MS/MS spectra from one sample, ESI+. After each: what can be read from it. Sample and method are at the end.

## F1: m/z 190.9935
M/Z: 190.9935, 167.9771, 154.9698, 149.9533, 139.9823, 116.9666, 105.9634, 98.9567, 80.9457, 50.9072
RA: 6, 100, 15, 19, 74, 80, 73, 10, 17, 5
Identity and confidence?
Likely inorganic or metal-containing ion. (p = 0.80). Observed at 4.8 min.

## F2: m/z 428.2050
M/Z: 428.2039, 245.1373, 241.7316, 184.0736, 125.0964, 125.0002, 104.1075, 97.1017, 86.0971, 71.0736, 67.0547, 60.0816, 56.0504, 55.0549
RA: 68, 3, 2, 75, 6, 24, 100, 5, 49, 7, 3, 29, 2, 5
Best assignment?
Probably LPC 9:1;O2, C17H34NO9P, as [M+H]+. (p = 0.77). Observed at 5.0 min.
Annotated peaks: m/z 55.0549 C4H7+ | m/z 60.0816 C3H10N+ | m/z 86.0971 C5H12N+ | m/z 97.1017 C7H13+ | m/z 104.1075 C5H14NO+ | m/z 125.0002 C2H6O4P+ | m/z 125.0964 C8H13O+ | m/z 184.0736 C5H15NO4P+ | m/z 428.2039 C17H35NO9P+ (precursor)

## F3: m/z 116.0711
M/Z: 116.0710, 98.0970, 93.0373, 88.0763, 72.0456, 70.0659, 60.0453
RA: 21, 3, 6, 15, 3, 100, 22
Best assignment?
Tentatively Proline, O=C(O)C1CCCN1 (C5H9NO2, [M+H]+). (p = 0.62). Observed at 5.0 min.
Annotated peaks: m/z 60.0453 C2H6NO+ | m/z 70.0659 C4H8N+ | m/z 88.0763 C4H10NO+ | m/z 116.0710 C5H10NO2+ (precursor)
Possible structures for C5H9NO2 [M+H]+ (probability): 0.62 Proline, O=C(O)C1CCCN1 | 0.38 not listed

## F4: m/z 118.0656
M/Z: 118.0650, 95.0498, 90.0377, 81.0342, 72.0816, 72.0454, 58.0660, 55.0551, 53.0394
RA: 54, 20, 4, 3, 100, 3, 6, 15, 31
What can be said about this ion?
Tentative composition C8H8N+. Some main peaks are unassigned, so the spectrum may be mixed. Observed at 5.0 min.

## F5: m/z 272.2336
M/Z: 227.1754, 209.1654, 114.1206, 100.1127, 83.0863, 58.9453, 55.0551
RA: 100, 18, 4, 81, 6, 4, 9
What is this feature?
Not annotated. Observed at 4.8 min.

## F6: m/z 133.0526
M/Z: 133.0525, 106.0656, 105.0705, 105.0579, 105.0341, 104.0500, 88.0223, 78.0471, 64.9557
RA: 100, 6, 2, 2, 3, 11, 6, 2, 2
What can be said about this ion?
Mass differences fit CO to 105.0579. Observed at 5.1 min.

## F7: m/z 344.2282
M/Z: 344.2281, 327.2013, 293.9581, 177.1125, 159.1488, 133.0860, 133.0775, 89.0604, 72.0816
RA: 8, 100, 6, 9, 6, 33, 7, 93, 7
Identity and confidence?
[M+NH4]+ of C14H30O8: heptaethylene glycol, OCCOCCOCCOCCOCCOCCOCCO. Likely class: Organooxygen compounds. (p = 0.93). Observed at 4.8 min.
Annotated peaks: m/z 89.0604 C4H9O2+ | m/z 133.0860 C6H13O3+ | m/z 177.1125 C8H17O4+ | m/z 344.2281 C14H34NO8+ (precursor)
Possible structures for C14H30O8 [M+NH4]+ (probability): 0.93 heptaethylene glycol, OCCOCCOCCOCCOCCOCCOCCO | 0.07 not listed

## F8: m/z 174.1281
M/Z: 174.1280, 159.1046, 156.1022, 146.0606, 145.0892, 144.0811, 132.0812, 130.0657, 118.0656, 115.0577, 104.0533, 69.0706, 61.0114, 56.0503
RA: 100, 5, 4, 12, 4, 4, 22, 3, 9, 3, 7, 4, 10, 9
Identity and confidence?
C12H16N+; most likely C12H15N as [M+H]+. No structure assigned. (p = 0.87). Observed at 4.8 min.
Annotated peaks: m/z 56.0503 C3H6N+ | m/z 69.0706 C5H9+ | m/z 118.0656 C8H8N+ | m/z 130.0657 C9H8N+ | m/z 132.0812 C9H10N+ | m/z 144.0811 C10H10N+ | m/z 145.0892 C10H11N+• | m/z 159.1046 C11H13N+• | m/z 174.1280 C12H16N+ (precursor)
Possible structures for C12H15N [M+H]+ (probability): 0.23 2,2,4-Trimethyl-1,2-dihydroquinoline, CC1=CC(C)(C)Nc2ccccc21 | 0.77 not listed

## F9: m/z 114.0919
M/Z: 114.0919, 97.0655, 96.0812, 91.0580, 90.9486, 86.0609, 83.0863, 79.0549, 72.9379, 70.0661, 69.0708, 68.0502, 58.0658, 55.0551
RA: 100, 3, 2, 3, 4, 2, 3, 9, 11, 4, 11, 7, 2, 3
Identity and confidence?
C6H12NO+; most likely C6H11NO as [M+H]+. No structure assigned. (p = 0.84). Observed at 4.7 min.
Annotated peaks: m/z 55.0551 C4H7+ | m/z 58.0658 C3H8N+ | m/z 68.0502 C4H6N+ | m/z 69.0708 C5H9+ | m/z 70.0661 C4H8N+ | m/z 79.0549 C6H7+ | m/z 86.0609 C4H8NO+ | m/z 96.0812 C6H10N+ | m/z 97.0655 C6H9O+ | m/z 114.0919 C6H12NO+ (precursor)
Possible structures for C6H11NO [M+H]+ (probability): 0.45 Caprolactam, OC1=NCCCCC1 | 0.55 not listed

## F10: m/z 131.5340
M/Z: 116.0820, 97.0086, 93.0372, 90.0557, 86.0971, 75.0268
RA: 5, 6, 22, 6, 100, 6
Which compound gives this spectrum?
Unknown. Observed at 4.7 min.

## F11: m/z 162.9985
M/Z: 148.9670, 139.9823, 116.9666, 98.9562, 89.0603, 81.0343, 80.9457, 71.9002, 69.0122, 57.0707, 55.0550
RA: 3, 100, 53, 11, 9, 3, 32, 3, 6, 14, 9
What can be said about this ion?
Likely inorganic or metal-containing ion. (p = 0.80). Observed at 4.7 min.

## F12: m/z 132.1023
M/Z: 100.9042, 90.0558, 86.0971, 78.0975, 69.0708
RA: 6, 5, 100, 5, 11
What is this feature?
[M+H]+ of C6H13NO2; a weak lead is Leucine, CC(C)CC(N)C(=O)O or something close to it. Likely class: Carboxylic acids and derivatives. (p = 0.55). Observed at 4.9 min.
Annotated peaks: m/z 69.0708 C5H9+ | m/z 86.0971 C5H12N+ | m/z 90.0558 C3H8NO2+
Possible structures for C6H13NO2 [M+H]+ (probability): 0.27 Leucine, CC(C)CC(N)C(=O)O | 0.10 Isoleucine, CCC(C)C(N)C(=O)O | 0.63 not listed

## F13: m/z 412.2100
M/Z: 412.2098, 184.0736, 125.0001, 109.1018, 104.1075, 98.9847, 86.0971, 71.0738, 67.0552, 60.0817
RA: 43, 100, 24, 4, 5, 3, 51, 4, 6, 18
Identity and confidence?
A weak lead: LPC 9:1;O, C17H34NO8P, [M+H]+. (p = 0.74). Observed at 5.0 min.
Annotated peaks: m/z 60.0817 C3H10N+ | m/z 67.0552 C5H7+ | m/z 86.0971 C5H12N+ | m/z 104.1075 C5H14NO+ | m/z 125.0001 C2H6O4P+ | m/z 184.0736 C5H15NO4P+ | m/z 412.2098 C17H35NO8P+ (precursor)

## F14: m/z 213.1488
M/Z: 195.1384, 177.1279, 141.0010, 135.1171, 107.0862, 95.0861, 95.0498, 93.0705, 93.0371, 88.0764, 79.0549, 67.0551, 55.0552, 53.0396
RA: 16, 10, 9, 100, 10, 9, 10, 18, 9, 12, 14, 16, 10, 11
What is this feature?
Tentatively Dihydrojasmonic Acid, CCCCCC1C(=O)CCC1CC(=O)O (C12H20O3, [M+H]+). (p = 0.56). Observed at 5.1 min.
Annotated peaks: m/z 53.0396 C4H5+ | m/z 55.0552 C4H7+ | m/z 67.0551 C5H7+ | m/z 79.0549 C6H7+ | m/z 93.0705 C7H9+ | m/z 95.0498 C6H7O+ | m/z 95.0861 C7H11+ | m/z 107.0862 C8H11+ | m/z 135.1171 C10H15+ | m/z 177.1279 C12H17O+ | m/z 195.1384 C12H19O2+
Possible structures for C12H20O3 [M+H]+ (probability): 0.56 Dihydrojasmonic Acid, CCCCCC1C(=O)CCC1CC(=O)O | 0.03 CCC=CCC1CCC(O)C1CC(=O)O | 0.41 not listed

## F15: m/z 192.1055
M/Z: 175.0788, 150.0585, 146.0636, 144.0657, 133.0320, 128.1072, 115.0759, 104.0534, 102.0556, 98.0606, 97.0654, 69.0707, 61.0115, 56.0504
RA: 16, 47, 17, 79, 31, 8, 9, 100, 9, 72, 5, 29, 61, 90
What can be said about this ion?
C8H18NO2S+; most likely C8H17NO2S as [M+H]+. No structure assigned. Likely class: Carboxylic acids and derivatives. (p = 0.88). Observed at 4.8 min.
Annotated peaks: m/z 56.0504 C3H6N+ | m/z 61.0115 C2H5S+ | m/z 69.0707 C5H9+ | m/z 97.0654 C6H9O+ | m/z 98.0606 C5H8NO+ | m/z 102.0556 C4H8NO2+ | m/z 104.0534 C4H10NS+ | m/z 115.0759 C6H11O2+ | m/z 128.1072 C7H14NO+ | m/z 133.0320 C5H9O2S+ | m/z 146.0636 C6H12NOS+ | m/z 150.0585 C5H12NO2S+ | m/z 175.0788 C8H15O2S+

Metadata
Source: Mus musculus
MS platform: Q Exactive
Preparation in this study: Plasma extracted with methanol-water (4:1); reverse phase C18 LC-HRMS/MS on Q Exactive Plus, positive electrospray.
Extract: methanol-water (4:1)
Strain: C57Bl/6j
Treatment: control diet
Method: C18 positive, Q Exactive Plus
Material: blood plasma
Health: healthy
Study: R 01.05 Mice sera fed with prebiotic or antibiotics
Tags: C57Bl/6, Mice, plasma
